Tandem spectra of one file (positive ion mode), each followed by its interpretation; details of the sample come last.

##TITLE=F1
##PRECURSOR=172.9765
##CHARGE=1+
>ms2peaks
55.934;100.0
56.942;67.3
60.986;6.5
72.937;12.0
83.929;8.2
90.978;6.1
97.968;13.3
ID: Likely inorganic or metal-containing ion. Observed at 227 s.

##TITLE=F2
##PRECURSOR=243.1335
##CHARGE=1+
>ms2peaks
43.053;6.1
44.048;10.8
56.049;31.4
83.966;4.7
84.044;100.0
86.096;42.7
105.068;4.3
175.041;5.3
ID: Ion C11H19N2O4+, likely [M+H]+ of C11H18N2O4; structure open. Likely class: Carboxylic acids and derivatives. Observed at 227 s.
Ranked candidates: 0.16 Pyroglutamylleucine, CC(C)CC(NC(=O)C1CCC(=O)N1)C(=O)O as [M+H]+; 0.04 CC(C)CC1NC(=O)C(CCC(=O)O)NC1=O as [M+H]+; 0.03 Glu-Leu, CC(C)CC(NC(=O)C(N)CCC(=O)O)C(=O)O as [M+H-H2O]+; 0.77 something else
Peaks: 44.048 = C2H6N+; 56.049 = C3H6N+; 84.044 = C4H6NO+; 86.096 = C5H12N+

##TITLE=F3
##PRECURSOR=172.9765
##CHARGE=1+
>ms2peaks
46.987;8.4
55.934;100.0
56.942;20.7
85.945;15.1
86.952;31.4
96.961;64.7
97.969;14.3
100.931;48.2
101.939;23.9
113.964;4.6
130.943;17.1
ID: Likely inorganic or metal-containing ion. Observed at 228 s.

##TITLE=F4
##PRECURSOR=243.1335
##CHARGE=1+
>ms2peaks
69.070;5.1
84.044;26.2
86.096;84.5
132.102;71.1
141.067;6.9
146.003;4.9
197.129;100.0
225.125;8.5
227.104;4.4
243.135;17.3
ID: Ion C11H19N2O4+, likely [M+H]+ of C11H18N2O4; structure open. Likely class: Carboxylic acids and derivatives. Observed at 228 s.
Ranked candidates for C11H18N2O4 [M+H]+: 0.07 3-(5-butan-2-yl-3,6-dioxopiperazin-2-yl)propanoic acid, CCC(C)C1NC(=O)C(CCC(=O)O)NC1=O; 0.06 PyroglutamylIsoleucine, CCC(C)C(NC(=O)C1CCC(=O)N1)C(=O)O; 0.05 Pyroglutamylleucine, CC(C)CC(NC(=O)C1CCC(=O)N1)C(=O)O; 0.82 something else
Peaks: 69.070 = C5H9+; 84.044 = C4H6NO+; 86.096 = C5H12N+; 132.102 = C6H14NO2+; 197.129 = C10H17N2O2+; 243.135 = C11H19N2O4+ (precursor)

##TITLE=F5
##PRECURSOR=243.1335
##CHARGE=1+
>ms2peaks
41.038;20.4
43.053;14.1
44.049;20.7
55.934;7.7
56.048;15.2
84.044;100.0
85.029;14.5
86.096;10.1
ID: Ion C11H19N2O4+, likely [M+H]+ of C11H18N2O4; structure open. Likely class: Carboxylic acids and derivatives. Observed at 229 s.
Ranked candidates: 0.16 Pyroglutamylleucine, CC(C)CC(NC(=O)C1CCC(=O)N1)C(=O)O as [M+H]+; 0.04 CC(C)CC1NC(=O)C(CCC(=O)O)NC1=O as [M+H]+; 0.03 Glu-Leu, CC(C)CC(NC(=O)C(N)CCC(=O)O)C(=O)O as [M+H-H2O]+; 0.77 something else
Peaks: 41.038 = C3H5+; 43.053 = C3H7+; 44.049 = C2H6N+; 84.044 = C4H6NO+; 86.096 = C5H12N+

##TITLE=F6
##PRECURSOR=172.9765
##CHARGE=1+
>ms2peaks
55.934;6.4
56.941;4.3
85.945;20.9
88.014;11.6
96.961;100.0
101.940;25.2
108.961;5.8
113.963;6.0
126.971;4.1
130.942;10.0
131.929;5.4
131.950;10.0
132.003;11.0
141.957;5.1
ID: Likely inorganic or metal-containing ion. Observed at 229 s.

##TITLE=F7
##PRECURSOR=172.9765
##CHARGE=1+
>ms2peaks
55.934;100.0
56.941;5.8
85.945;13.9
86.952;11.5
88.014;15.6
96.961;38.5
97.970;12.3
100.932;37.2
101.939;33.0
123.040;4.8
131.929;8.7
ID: Likely inorganic or metal-containing ion. Observed at 229 s.

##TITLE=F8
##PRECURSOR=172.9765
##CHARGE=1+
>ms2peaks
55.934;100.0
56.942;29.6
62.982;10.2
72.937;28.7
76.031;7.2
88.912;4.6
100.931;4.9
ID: Likely inorganic or metal-containing ion. Observed at 229 s.

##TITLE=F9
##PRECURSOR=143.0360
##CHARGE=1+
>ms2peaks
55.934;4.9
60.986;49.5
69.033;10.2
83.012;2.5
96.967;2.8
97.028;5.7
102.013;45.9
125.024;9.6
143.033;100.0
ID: Small ions: 125.024 C6H5O3+. Observed at 229 s.

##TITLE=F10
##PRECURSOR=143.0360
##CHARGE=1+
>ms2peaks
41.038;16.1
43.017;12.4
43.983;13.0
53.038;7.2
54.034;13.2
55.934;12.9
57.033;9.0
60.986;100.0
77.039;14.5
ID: Small ions: 77.039 C6H5+, 54.034 C3H4N+. Observed at 230 s.

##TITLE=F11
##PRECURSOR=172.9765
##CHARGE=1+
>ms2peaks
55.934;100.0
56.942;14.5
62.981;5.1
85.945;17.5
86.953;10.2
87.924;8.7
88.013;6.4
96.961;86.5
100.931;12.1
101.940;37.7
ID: Likely inorganic or metal-containing ion. Observed at 231 s.

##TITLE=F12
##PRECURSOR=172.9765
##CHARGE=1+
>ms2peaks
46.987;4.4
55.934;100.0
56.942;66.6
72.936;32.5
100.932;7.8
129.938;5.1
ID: Likely inorganic or metal-containing ion. Observed at 231 s.

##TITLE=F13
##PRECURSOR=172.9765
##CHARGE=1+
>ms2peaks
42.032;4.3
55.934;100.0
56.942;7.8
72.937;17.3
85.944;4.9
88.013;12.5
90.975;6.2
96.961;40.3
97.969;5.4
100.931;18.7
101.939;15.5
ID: Likely inorganic or metal-containing ion. Observed at 233 s.

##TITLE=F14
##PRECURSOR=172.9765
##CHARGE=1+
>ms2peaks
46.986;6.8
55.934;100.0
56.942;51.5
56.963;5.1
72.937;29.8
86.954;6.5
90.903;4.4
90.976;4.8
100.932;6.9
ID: Likely inorganic or metal-containing ion. Observed at 233 s.

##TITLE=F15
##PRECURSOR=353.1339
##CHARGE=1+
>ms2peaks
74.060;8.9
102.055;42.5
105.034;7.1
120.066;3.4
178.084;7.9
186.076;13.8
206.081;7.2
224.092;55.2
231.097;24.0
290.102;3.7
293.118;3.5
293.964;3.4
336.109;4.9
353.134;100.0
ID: Ion formula probably C16H21N2O7+. Likely class: Carboxylic acids and derivatives. Observed at 235 s.
Peaks: 74.060 = C3H8NO+; 102.055 = C4H8NO2+; 105.034 = C7H5O+; 120.066 = C4H10NO3+; 186.076 = C8H12NO4+; 206.081 = C11H12NO3+; 231.097 = C9H15N2O5+; 290.102 = C15H16NO5+; 353.134 = C16H21N2O7+ (precursor)

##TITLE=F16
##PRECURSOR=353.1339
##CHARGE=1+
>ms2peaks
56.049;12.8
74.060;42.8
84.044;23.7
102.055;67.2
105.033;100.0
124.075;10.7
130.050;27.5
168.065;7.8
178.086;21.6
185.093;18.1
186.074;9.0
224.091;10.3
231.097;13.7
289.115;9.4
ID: Ion C16H21N2O7+, likely [M+H]+ of C16H20N2O7; structure open. Likely class: Carboxylic acids and derivatives. Observed at 235 s.
Ranked candidates for C16H20N2O7 [M+H]+: 0.11 O=C(O)CCC(NC(=O)CC(O)CNC(=O)c1ccccc1)C(=O)O (in silico); 0.06 CC(O)C(NC(=O)C(CCC(=O)O)NC(=O)c1ccccc1)C(=O)O (in silico); 0.83 something else
Peaks: 56.049 = C3H6N+; 74.060 = C3H8NO+; 84.044 = C4H6NO+; 102.055 = C4H8NO2+; 105.033 = C7H5O+; 124.075 = C7H10NO+; 130.050 = C5H8NO3+; 168.065 = C8H10NO3+; 178.086 = C10H12NO2+; 224.091 = C11H14NO4+; 231.097 = C9H15N2O5+

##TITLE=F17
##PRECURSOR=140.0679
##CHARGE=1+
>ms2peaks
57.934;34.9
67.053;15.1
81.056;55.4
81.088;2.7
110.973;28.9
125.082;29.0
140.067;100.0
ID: Ion formula probably C5H11NNaO2+. A better scan would help confirm this. Observed at 236 s.

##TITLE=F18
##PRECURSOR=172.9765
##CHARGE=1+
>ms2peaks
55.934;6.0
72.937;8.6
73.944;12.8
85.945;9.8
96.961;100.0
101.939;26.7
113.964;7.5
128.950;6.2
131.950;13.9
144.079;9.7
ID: Likely inorganic or metal-containing ion. Observed at 236 s.

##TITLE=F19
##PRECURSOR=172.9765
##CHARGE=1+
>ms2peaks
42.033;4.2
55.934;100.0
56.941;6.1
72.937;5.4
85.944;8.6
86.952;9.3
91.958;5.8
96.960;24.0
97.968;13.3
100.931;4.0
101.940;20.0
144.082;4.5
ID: Likely inorganic or metal-containing ion. Observed at 236 s.

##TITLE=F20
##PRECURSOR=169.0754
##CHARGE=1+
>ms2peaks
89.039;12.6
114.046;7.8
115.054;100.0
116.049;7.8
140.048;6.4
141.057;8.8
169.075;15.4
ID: Tentatively Norharman, c1ccc2c(c1)[nH]c1cnccc12 (C11H8N2, [M+H]+). Likely class: Indoles and derivatives. Observed at 238 s.
Ranked candidates for C11H8N2 [M+H]+: 0.58 Norharman, c1ccc2c(c1)[nH]c1cnccc12; 0.05 5-Carboline, c1ccc2c(c1)[nH]c1ccncc12; 0.37 something else
Peaks: 89.039 = C7H5+; 115.054 = C9H7+; 116.049 = C8H6N+; 169.075 = C11H9N2+ (precursor)

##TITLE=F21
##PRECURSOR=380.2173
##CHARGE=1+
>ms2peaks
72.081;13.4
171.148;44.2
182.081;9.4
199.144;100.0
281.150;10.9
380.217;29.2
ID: Tentatively Val-Val-Tyr, CC(C)C(N)C(=O)NC(C(=O)NC(Cc1ccc(O)cc1)C(=O)O)C(C)C or a related isomer (C19H29N3O5, [M+H]+). Likely class: Polypeptides. Observed at 241 s.
Ranked candidates for C19H29N3O5 [M+H]+: 0.65 Val-Val-Tyr, CC(C)C(N)C(=O)NC(C(=O)NC(Cc1ccc(O)cc1)C(=O)O)C(C)C; 0.35 something else
Peaks: 72.081 = C4H10N+; 171.148 = C9H19N2O+; 182.081 = C9H12NO3+; 199.144 = C10H19N2O2+; 281.150 = C14H21N2O4+; 380.217 = C19H30N3O5+ (precursor)

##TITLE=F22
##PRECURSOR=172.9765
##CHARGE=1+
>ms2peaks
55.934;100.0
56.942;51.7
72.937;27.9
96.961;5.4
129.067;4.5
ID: Likely inorganic or metal-containing ion. Observed at 241 s.

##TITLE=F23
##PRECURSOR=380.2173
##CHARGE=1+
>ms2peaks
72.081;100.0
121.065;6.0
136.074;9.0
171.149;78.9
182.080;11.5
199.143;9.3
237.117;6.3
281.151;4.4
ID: Tentatively Val-Val-Tyr, CC(C)C(N)C(=O)NC(C(=O)NC(Cc1ccc(O)cc1)C(=O)O)C(C)C or a related isomer (C19H29N3O5, [M+H]+). Likely class: Polypeptides. Observed at 243 s.
Ranked candidates for C19H29N3O5 [M+H]+: 0.70 Val-Val-Tyr, CC(C)C(N)C(=O)NC(C(=O)NC(Cc1ccc(O)cc1)C(=O)O)C(C)C; 0.30 something else
Peaks: 72.081 = C4H10N+; 121.065 = C8H9O+; 136.074 = C8H10NO+; 171.149 = C9H19N2O+; 182.080 = C9H12NO3+; 199.143 = C10H19N2O2+

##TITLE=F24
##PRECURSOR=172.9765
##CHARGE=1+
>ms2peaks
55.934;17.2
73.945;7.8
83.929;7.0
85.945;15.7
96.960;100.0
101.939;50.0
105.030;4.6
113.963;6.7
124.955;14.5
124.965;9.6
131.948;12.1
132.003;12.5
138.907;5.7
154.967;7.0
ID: Likely inorganic or metal-containing ion. Observed at 244 s.

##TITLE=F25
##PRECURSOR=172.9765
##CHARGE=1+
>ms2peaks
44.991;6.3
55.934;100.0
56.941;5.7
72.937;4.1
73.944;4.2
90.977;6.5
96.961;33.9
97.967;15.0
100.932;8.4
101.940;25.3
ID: Likely inorganic or metal-containing ion. Observed at 244 s.

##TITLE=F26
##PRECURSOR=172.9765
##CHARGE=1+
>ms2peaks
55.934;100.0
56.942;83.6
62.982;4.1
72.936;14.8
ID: Likely inorganic or metal-containing ion. Observed at 244 s.

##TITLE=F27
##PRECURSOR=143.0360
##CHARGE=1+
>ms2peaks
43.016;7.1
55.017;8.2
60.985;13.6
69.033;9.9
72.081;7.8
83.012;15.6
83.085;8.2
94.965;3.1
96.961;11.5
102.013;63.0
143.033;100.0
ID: Unassigned. Observed at 245 s.

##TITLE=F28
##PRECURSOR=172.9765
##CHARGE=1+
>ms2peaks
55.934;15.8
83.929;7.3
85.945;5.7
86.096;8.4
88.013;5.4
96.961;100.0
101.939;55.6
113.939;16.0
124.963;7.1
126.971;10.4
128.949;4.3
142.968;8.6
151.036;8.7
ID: Likely inorganic or metal-containing ion. Observed at 246 s.

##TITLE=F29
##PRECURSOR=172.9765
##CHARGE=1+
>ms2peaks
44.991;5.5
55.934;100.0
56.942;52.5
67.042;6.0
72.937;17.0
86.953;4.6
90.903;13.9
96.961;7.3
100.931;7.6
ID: Likely inorganic or metal-containing ion. Observed at 246 s.

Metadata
Species: Aspergillus section Flavi
Acquired on: Agilent Quadrupole Time-of-Flight LC/MS
Extract: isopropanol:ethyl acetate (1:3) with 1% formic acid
Material: agar culture plugs
Medium: Czapek yeast agar (CYA)
Time: 7 days
Study: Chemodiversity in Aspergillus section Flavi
